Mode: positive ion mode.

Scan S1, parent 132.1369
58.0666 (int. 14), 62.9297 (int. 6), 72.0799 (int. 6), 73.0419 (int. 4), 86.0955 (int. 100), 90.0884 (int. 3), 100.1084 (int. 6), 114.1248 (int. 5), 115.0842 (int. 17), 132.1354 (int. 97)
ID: Mass differences fit C2H6O to 86.0955. Fragments with one fitting formula: 86.0955 C5H12N+, 72.0799 C4H10N+. Commonly read as 86.0955 (leucine or isoleucine immonium), though other structures fit. Retention 0.1 min.

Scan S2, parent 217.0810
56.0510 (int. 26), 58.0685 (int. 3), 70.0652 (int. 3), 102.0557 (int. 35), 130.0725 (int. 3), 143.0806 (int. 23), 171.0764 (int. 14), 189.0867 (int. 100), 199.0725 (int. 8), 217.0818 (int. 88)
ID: Likely formula C8H12N2O5 ([M+H]+, ion C8H13N2O5+). Likely class: Carboxylic acids and derivatives. Retention 0.3 min.
Fragment ions: 217.0818 = C8H13N2O5+ precursor; 199.0725 = C8H11N2O4+ loss of H2O; 189.0867 = C7H13N2O4+ loss of CO; 171.0764 = C7H11N2O3+ loss of CH2O2; 143.0806 = C6H11N2O2+ loss of C2H2O3; 102.0557 = C4H8NO2+
Candidates, with the chance of each: 2-[4-(carboxymethyl)-3-oxopiperazin-1-yl]acetic acid, O=C(O)CN1CCN(CC(=O)O)C(=O)C1 as [M+H]+ (0.19); Ethylenediaminetriacetic acid, O=C(O)CNCCN(CC(=O)O)CC(=O)O as [M+H-H2O]+ (0.13); CC(C(=O)O)N1CC(C(=O)O)NCC1=O as [M+H]+ (in silico) (0.03); other (0.65)

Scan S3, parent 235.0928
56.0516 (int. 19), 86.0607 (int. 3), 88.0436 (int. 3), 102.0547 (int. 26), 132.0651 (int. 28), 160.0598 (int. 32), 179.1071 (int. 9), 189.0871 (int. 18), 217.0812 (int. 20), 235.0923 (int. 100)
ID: Tentatively Ethylenediaminetriacetic acid, O=C(O)CNCCN(CC(=O)O)CC(=O)O (C8H14N2O6, [M+H]+). Likely class: Carboxylic acids and derivatives. Retention 0.3 min.
Fragment ions: 235.0923 = C8H15N2O6+ precursor; 217.0812 = C8H13N2O5+ loss of H2O; 189.0871 = C7H13N2O4+ loss of CH2O2; 160.0598 = C6H10NO4+ loss of C2H5NO2; 132.0651 = C5H10NO3+; 102.0547 = C4H8NO2+; 86.0607 = C4H8NO+
Candidates for C8H14N2O6 [M+H]+, with the chance of each: Ethylenediaminetriacetic acid, O=C(O)CNCCN(CC(=O)O)CC(=O)O (0.70); other (0.30)

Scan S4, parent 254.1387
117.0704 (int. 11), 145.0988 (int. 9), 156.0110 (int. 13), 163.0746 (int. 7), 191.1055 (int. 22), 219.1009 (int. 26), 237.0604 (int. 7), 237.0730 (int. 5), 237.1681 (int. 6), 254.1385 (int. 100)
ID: Best ion formula, uncertain: C13H20NO4+. Retention 0.3 min.
Fragment ions: 254.1385 = C13H20NO4+ precursor; 219.1009 = C13H15O3+ loss of H2O + NH3; 191.1055 = C12H15O2+ loss of CH5NO2; 163.0746 = C10H11O2+ loss of C3H9NO2; 117.0704 = C9H9+

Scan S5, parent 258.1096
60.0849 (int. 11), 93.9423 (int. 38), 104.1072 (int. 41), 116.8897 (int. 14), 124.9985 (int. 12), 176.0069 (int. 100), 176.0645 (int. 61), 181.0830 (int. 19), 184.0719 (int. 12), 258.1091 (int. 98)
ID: Composition C8H21NO6P+; not identified further. Retention 0.4 min.

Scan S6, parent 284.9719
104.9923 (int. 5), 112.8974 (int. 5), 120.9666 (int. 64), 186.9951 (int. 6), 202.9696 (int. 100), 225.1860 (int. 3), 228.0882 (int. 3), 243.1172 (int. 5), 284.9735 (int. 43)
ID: Reads as inorganic or metal-containing ion. Retention 0.5 min.

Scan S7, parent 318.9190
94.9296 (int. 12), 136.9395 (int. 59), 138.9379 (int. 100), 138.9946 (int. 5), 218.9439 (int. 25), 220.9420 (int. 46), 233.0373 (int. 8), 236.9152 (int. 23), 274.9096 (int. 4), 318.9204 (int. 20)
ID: Reads as inorganic or metal-containing ion. Retention 0.5 min.

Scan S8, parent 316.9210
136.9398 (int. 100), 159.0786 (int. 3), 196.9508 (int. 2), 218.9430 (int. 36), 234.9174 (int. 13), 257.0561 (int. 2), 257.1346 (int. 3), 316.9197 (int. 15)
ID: Likely salt cluster ion: C4H9O8PNaK2+. Retention 0.5 min.

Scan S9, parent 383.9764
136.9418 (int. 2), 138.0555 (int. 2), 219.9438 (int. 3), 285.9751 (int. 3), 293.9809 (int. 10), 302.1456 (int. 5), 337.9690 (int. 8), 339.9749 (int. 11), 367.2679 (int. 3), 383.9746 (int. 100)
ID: Mass differences fit CH2O2 to 337.9690. Fragments with one fitting formula: 138.0555 C7H8NO2+. Retention 0.5 min.

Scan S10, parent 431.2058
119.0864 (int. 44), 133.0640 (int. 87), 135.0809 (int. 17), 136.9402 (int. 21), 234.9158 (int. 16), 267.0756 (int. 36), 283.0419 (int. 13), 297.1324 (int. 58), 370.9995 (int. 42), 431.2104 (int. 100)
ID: Fragments with one fitting formula: 135.0809 C9H11O+, 119.0864 C9H11+. Retention 0.5 min.

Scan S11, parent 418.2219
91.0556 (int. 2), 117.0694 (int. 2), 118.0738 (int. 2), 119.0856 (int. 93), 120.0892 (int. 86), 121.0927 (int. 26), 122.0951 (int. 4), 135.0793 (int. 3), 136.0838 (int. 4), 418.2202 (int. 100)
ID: Best ion formula, uncertain: C23H32NO6+. This spectrum alone may not be enough to confirm it. Retention 0.7 min.

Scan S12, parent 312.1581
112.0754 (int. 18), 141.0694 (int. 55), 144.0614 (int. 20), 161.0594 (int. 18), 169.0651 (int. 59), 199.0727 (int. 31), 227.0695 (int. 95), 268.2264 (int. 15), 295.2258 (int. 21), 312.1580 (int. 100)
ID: Tentatively Piperettine, O=C(C=CC=CC=Cc1ccc2c(c1)OCO2)N1CCCCC1 (C19H21NO3, [M+H]+). Likely class: Benzodioxoles. Retention 0.8 min.
Fragment ions: 312.1580 = C19H22NO3+ precursor; 227.0695 = C14H11O3+ loss of C5H11N; 169.0651 = C12H9O+; 161.0594 = C10H9O2+; 141.0694 = C11H9+; 112.0754 = C6H10NO+
Candidates for C19H21NO3 [M+H]+, with the chance of each: Piperettine, O=C(C=CC=CC=Cc1ccc2c(c1)OCO2)N1CCCCC1 (0.69); other (0.31)

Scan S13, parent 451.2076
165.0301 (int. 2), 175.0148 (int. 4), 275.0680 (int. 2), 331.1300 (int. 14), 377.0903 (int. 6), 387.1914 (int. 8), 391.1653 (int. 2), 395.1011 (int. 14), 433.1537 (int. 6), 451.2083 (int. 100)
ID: Best ion formula, uncertain: C25H32NaO6+. This ion alone may not settle the call. Retention 0.8 min.
Fragment ions: 451.2083 = C25H32NaO6+ precursor; 387.1914 = C24H28NaO3+ loss of CH2O2 + H2O; 331.1300 = C20H20NaO3+; 275.0680 = C16H12NaO3+; 165.0301 = C10H6NaO+

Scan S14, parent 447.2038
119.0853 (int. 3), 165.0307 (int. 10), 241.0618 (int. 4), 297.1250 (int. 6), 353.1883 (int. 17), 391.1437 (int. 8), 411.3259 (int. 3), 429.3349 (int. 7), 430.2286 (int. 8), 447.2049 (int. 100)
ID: Fragments with one fitting formula: 119.0853 C9H11+. Retention 0.9 min.

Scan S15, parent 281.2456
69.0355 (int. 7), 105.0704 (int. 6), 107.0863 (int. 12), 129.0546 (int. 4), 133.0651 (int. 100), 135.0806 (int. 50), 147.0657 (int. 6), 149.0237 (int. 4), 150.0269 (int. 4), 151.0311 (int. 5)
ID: No annotation. Retention 0.9 min.

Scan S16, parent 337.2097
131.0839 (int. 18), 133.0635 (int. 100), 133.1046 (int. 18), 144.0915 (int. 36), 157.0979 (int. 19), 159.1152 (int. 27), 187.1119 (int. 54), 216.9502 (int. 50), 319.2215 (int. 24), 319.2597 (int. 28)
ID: Unknown. Retention 0.9 min.

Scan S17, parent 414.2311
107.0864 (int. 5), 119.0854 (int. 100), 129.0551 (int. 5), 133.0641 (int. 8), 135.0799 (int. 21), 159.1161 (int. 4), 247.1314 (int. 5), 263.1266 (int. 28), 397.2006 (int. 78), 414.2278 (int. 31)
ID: Likely formula C24H28O5 ([M+NH4]+, ion C24H32NO5+). Retention 0.9 min.
Fragment ions: 414.2278 = C24H32NO5+ precursor; 397.2006 = C24H29O5+ loss of NH3; 263.1266 = C15H19O4+; 247.1314 = C15H19O3+; 159.1161 = C12H15+; 135.0799 = C9H11O+; 133.0641 = C9H9O+; 129.0551 = C6H9O3+; 119.0854 = C9H11+; 107.0864 = C8H11+

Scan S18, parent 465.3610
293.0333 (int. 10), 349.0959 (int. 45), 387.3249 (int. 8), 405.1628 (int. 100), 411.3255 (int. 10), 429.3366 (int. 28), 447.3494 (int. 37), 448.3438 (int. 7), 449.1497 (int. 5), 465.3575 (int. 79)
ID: Best ion formula, uncertain: C28H49O5+. A better scan would help confirm this. Retention 1.0 min.

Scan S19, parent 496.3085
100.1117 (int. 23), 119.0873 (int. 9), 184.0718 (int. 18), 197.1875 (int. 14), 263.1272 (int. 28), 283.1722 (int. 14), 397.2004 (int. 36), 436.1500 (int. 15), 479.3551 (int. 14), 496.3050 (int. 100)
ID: Fragments with one fitting formula: 100.1117 C6H14N+. Retention 1.0 min.

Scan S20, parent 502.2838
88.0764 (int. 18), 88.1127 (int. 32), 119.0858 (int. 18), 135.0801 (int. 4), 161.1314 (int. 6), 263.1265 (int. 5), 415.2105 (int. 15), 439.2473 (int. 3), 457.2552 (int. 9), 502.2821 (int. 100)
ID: Fragments with one fitting formula: 119.0858 C9H11+, 88.1127 C5H14N+, 88.0764 C4H10NO+. Ranked ion formulas (unconfirmed): C28H40NO7+, score 0.13. Retention 1.0 min.

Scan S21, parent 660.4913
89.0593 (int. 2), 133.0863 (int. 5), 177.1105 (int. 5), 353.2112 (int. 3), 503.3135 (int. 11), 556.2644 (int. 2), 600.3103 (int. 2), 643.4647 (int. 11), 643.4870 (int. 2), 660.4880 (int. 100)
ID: Best ion formula, uncertain: C32H70NO12+. This spectrum alone may not be enough to confirm it. Retention 1.0 min.

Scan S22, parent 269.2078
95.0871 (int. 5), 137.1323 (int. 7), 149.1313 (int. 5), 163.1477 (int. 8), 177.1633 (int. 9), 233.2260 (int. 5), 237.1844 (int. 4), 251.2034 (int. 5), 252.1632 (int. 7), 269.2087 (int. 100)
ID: No confident match or formula. Retention 1.1 min.

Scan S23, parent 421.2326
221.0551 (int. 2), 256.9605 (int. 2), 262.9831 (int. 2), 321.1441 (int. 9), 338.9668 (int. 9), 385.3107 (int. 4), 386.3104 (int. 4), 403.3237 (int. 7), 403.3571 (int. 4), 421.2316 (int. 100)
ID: [M+Na]+ of C18H39O7P; probably Tri(butoxyethyl)phosphate, CCCCOCCOP(=O)(OCCOCCCC)OCCOCCCC or a near isomer. Retention 1.2 min.

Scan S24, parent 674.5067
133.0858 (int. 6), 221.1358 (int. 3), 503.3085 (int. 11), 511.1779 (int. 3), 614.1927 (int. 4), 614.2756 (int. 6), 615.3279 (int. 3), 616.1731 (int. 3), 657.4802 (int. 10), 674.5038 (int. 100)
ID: Mass differences fit NH3 to 657.4802. Retention 1.3 min.

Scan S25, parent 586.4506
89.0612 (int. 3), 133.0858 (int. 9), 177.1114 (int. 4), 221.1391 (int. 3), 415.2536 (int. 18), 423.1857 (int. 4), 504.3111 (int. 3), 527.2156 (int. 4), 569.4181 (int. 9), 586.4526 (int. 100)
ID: Best ion formula, uncertain: C29H64NO10+. A better scan would help confirm this. Retention 1.3 min.
Fragment ions: 586.4526 = C29H64NO10+ precursor; 415.2536 = C18H39O10+; 221.1391 = C10H21O5+; 177.1114 = C8H17O4+; 133.0858 = C6H13O3+
Candidates for C29H60O10 [M+NH4]+, with the chance of each: CCCCCCCCCCCOCCOCCOCCOCCOCCOCCOCCOCCOCCO (0.09); CCCCCCCCCC(C)OCCOCCOCCOCCOCCOCCOCCOCCOCCO (in silico) (0.04); other (0.87)

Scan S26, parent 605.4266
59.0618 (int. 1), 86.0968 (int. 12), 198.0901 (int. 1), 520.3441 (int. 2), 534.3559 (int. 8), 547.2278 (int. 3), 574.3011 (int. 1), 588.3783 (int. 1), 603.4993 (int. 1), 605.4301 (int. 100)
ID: Best ion formula, uncertain: C31H62N2O7P+. Retention 1.3 min.
Fragment ions: 605.4301 = C31H62N2O7P+ precursor; 534.3559 = C27H53NO7P+ loss of C4H9N; 86.0968 = C5H12N+

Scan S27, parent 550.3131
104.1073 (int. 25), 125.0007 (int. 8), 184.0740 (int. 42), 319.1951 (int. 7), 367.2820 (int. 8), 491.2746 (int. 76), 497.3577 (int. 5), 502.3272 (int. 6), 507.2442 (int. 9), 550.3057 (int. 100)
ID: Fragments with one fitting formula: 104.1073 C5H14NO+. Commonly read as 104.1073 (choline), though other structures fit. Retention 1.4 min.

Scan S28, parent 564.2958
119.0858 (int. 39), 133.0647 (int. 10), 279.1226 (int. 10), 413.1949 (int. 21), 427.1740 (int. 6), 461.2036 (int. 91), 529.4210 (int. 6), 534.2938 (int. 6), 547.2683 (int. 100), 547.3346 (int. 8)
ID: Best ion formula, uncertain: C33H42NO7+. Retention 1.5 min.
Fragment ions: 547.2683 = C33H39O7+ loss of NH3; 427.1740 = C24H27O7+; 413.1949 = C24H29O6+; 279.1226 = C15H19O5+; 133.0647 = C9H9O+; 119.0858 = C9H11+

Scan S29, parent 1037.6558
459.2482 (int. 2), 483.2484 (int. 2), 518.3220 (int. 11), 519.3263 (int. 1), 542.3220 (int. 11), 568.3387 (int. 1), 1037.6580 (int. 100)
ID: Probably LPC 17:1, C25H50NO7P, as [2M+Na]+. This ion alone may not settle the call. Retention 1.5 min.

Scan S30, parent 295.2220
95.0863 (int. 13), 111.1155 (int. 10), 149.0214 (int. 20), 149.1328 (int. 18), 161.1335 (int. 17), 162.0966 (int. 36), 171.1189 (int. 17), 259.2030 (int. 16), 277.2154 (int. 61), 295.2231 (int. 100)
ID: Fragments with one fitting formula: 161.1335 C12H17+, 149.1328 C11H17+, 111.1155 C8H15+, 95.0863 C7H11+. Retention 1.5 min.

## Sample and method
Preparation in this study: Serum lipid extraction.
Sample metadata: method: LC-QTOF positive mode; run type: pooled QC
Project: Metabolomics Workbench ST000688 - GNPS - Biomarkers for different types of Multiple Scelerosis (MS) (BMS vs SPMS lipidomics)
Tags: Metabolomics Workbench, ST000688, MS analysis
